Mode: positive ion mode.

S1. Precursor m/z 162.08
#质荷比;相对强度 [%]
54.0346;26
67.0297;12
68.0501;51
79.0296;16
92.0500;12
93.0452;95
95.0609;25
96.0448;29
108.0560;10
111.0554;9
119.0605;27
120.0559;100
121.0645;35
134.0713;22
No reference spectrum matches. Formula: undetermined. Small ions: 119.0605 C7H7N2+, 96.0448 C5H6NO+, 95.0609 C5H7N2+, 93.0452 C5H5N2+, 92.0500 C6H6N+. Observed at 0.5 min.

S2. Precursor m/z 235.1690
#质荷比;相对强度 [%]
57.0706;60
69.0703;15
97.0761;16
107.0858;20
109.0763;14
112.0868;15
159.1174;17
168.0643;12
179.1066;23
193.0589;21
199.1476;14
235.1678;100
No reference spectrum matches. Formula: undetermined. Small ions: 159.1174 C12H15+, 107.0858 C8H11+, 69.0703 C5H9+. Observed at 0.8 min.

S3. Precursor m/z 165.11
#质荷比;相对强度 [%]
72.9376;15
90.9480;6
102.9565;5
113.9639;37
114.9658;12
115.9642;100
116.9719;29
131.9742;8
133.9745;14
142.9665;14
Reads as inorganic or metal-containing ion. Confidence 0.80. Observed at 0.8 min.

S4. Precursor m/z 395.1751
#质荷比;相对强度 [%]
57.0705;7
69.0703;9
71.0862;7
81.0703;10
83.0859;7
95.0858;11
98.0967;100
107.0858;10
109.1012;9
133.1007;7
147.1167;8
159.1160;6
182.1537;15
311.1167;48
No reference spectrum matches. Formula: undetermined. Small ions: 147.1167 C11H15+, 109.1012 C8H13+, 107.0858 C8H11+, 98.0967 C6H12N+, 95.0858 C7H11+, 83.0859 C6H11+, 81.0703 C6H9+, 69.0703 C5H9+. Observed at 0.8 min.

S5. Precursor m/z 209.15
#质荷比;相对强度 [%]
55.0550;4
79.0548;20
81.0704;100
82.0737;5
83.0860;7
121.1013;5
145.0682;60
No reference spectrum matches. Formula: undetermined. Small ions: 83.0860 C6H11+. Observed at 1.0 min.

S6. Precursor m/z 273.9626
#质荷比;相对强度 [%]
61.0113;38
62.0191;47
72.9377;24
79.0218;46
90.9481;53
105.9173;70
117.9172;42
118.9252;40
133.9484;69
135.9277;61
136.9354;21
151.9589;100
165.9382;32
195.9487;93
Reads as inorganic or metal-containing ion. Confidence 0.80. Observed at 1.0 min.

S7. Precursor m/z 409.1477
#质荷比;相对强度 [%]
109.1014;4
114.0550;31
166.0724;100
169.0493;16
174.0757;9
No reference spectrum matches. Formula: undetermined. Small ions: 166.0724 C6H8N5O+, 114.0550 C5H8NO2+. Observed at 1.1 min.

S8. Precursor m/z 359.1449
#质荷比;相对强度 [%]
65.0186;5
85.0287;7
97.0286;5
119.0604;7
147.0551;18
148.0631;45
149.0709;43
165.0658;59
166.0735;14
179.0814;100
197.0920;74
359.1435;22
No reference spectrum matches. Formula: undetermined. Small ions: 165.0658 C8H9N2O2+, 147.0551 C8H7N2O+, 119.0604 C7H7N2+, 97.0286 C5H5O2+, 85.0287 C4H5O2+. Observed at 1.1 min.

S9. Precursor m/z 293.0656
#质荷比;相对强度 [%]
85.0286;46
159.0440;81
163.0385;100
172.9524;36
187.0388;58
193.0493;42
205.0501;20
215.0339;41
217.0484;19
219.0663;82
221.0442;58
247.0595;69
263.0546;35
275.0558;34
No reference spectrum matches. Formula: undetermined. Small ions: 85.0286 C4H5O2+. Observed at 1.2 min.

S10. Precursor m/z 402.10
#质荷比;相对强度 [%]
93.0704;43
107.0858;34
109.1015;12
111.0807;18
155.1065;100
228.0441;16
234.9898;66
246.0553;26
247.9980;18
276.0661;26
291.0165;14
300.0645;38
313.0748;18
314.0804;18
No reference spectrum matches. Formula: undetermined. Small ions: 155.1065 C9H15O2+, 111.0807 C7H11O+, 109.1015 C8H13+, 107.0858 C8H11+, 93.0704 C7H9+. Observed at 1.2 min.

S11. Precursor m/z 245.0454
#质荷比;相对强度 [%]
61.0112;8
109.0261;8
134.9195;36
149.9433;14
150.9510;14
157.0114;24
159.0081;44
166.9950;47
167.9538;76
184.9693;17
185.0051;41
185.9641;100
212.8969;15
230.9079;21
Reads as inorganic or metal-containing ion. Confidence 0.80. Observed at 1.3 min.

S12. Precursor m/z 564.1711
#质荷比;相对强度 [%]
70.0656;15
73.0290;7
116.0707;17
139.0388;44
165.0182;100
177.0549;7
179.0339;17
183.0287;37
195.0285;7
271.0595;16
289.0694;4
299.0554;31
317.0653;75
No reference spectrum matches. Formula: undetermined. Small ions: 165.0182 C8H5O4+, 139.0388 C7H7O3+, 116.0707 C5H10NO2+, 73.0290 C3H5O2+, 70.0656 C4H8N+. Observed at 1.3 min.

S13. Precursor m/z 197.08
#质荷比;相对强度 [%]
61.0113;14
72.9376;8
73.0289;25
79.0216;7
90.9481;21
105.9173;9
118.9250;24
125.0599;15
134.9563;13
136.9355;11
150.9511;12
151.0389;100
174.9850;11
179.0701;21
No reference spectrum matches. Formula: undetermined. Small ions: 151.0389 C8H7O3+, 125.0599 C7H9O2+, 73.0289 C3H5O2+. Observed at 1.3 min.

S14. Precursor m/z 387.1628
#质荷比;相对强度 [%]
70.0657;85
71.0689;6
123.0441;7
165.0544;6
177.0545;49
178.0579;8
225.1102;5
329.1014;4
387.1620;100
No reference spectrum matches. Formula: undetermined. Small ions: 123.0441 C7H7O2+, 70.0657 C4H8N+. Often a marker: 70.0657 (proline immonium); isomers are possible. Observed at 1.4 min.

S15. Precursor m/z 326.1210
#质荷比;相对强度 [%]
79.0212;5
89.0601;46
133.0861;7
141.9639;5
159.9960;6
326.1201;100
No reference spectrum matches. Formula: undetermined. Small ions: 133.0861 C6H13O3+, 89.0601 C4H9O2+. Often a marker: 133.0861 (polyethylene glycol unit), 89.0601 (polyethylene glycol unit); isomers are possible. Observed at 1.4 min.

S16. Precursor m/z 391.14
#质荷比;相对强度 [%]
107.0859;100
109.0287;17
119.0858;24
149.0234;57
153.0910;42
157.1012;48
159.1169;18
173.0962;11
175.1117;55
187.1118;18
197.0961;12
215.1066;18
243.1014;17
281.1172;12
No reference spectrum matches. Formula: undetermined. Small ions: 159.1169 C12H15+, 157.1012 C12H13+, 119.0858 C9H11+, 109.0287 C6H5O2+, 107.0859 C8H11+. Observed at 1.4 min.

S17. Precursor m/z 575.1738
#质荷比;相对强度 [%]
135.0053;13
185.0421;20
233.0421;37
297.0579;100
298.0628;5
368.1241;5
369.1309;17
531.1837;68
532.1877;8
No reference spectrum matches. Formula: undetermined. Observed at 1.4 min.

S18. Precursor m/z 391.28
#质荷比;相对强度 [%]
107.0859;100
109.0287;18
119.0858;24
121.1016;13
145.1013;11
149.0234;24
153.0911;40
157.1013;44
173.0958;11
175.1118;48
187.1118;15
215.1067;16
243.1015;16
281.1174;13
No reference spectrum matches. Formula: undetermined. Small ions: 157.1013 C12H13+, 145.1013 C11H13+, 121.1016 C9H13+, 119.0858 C9H11+, 109.0287 C6H5O2+, 107.0859 C8H11+. Observed at 1.4 min.

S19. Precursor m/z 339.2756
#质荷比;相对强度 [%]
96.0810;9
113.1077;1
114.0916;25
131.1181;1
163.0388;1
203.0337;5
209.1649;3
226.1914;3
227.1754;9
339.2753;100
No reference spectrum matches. Formula: undetermined. Small ions: 114.0916 C6H12NO+, 96.0810 C6H10N+. Observed at 1.4 min.

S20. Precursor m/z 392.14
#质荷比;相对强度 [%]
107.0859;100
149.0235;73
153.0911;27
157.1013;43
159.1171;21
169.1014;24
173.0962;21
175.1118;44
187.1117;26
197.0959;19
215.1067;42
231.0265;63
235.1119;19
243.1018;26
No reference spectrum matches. Formula: undetermined. Small ions: 169.1014 C13H13+, 159.1171 C12H15+, 157.1013 C12H13+, 107.0859 C8H11+. Observed at 1.5 min.

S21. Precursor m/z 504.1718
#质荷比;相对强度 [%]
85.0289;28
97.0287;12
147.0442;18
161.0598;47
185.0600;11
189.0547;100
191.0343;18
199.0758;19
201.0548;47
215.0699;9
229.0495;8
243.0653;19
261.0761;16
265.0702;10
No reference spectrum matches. Formula: undetermined. Small ions: 97.0287 C5H5O2+, 85.0289 C4H5O2+. Observed at 1.5 min.

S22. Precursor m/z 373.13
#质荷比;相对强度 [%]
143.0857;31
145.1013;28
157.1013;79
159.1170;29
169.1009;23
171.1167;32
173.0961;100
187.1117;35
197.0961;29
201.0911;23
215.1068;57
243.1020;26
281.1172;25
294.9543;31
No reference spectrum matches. Formula: undetermined. Small ions: 171.1167 C13H15+, 169.1009 C13H13+, 159.1170 C12H15+, 157.1013 C12H13+, 145.1013 C11H13+, 143.0857 C11H11+. Observed at 1.5 min.

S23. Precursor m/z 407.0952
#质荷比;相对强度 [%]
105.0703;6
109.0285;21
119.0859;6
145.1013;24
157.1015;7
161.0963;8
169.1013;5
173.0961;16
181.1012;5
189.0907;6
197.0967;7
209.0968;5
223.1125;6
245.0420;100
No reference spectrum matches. Formula: undetermined. Small ions: 169.1013 C13H13+, 157.1015 C12H13+, 145.1013 C11H13+, 119.0859 C9H11+, 109.0285 C6H5O2+, 105.0703 C8H9+. Observed at 1.5 min.

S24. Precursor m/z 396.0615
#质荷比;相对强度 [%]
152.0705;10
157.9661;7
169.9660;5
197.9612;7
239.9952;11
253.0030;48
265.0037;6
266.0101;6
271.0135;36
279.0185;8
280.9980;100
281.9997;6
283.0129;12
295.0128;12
Reads as iron adduct ion (FeC15H20N2O7+). Confidence 0.51. Observed at 1.5 min.

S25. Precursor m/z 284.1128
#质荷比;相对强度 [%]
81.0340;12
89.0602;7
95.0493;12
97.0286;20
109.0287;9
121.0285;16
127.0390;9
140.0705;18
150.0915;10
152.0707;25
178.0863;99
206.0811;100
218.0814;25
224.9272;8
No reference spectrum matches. Formula: undetermined. Small ions: 152.0707 C8H10NO2+, 150.0915 C9H12NO+, 140.0705 C7H10NO2+, 127.0390 C6H7O3+, 109.0287 C6H5O2+, 97.0286 C5H5O2+, 95.0493 C6H7O+, 89.0602 C4H9O2+, 81.0340 C5H5O+. Observed at 1.5 min.

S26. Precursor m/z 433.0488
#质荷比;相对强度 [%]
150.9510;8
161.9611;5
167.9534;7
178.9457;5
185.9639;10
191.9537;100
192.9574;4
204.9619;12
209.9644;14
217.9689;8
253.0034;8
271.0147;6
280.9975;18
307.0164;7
Reads as inorganic or metal-containing ion. Confidence 0.80. Observed at 1.5 min.

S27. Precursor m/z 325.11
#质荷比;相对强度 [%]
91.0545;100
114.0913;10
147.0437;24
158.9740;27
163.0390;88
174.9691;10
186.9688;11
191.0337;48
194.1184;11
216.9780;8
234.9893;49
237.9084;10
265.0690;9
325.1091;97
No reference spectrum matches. Formula: undetermined. Small ions: 114.0913 C6H12NO+, 91.0545 C7H7+. Often a marker: 91.0545 (benzyl or tropylium); isomers are possible. Observed at 1.5 min.

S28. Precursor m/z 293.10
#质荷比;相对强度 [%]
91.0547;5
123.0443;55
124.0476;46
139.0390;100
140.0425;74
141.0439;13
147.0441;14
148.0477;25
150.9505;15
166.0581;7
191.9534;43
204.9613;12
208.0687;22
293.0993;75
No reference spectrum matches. Formula: undetermined. Small ions: 139.0390 C7H7O3+, 123.0443 C7H7O2+. Observed at 1.5 min.

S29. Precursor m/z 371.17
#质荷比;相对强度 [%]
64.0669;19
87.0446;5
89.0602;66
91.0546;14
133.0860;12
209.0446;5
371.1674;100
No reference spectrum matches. Formula: undetermined. Small ions: 133.0860 C6H13O3+, 91.0546 C7H7+, 89.0602 C4H9O2+, 87.0446 C4H7O2+. Often a marker: 133.0860 (polyethylene glycol unit), 91.0546 (benzyl or tropylium), 89.0602 (polyethylene glycol unit); isomers are possible. Observed at 1.5 min.

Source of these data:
Sample origin: Euphorbiaceae
Acquired on: Q-Exactive Plus
Preparation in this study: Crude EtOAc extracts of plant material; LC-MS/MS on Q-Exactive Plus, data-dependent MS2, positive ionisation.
Method: Q-Exactive Plus, ddMS2, positive mode
Material: plant crude extract
Extract: ethyl acetate
Setting: New Caledonia
Data set: New Caledonian Euphorbiaceae part2
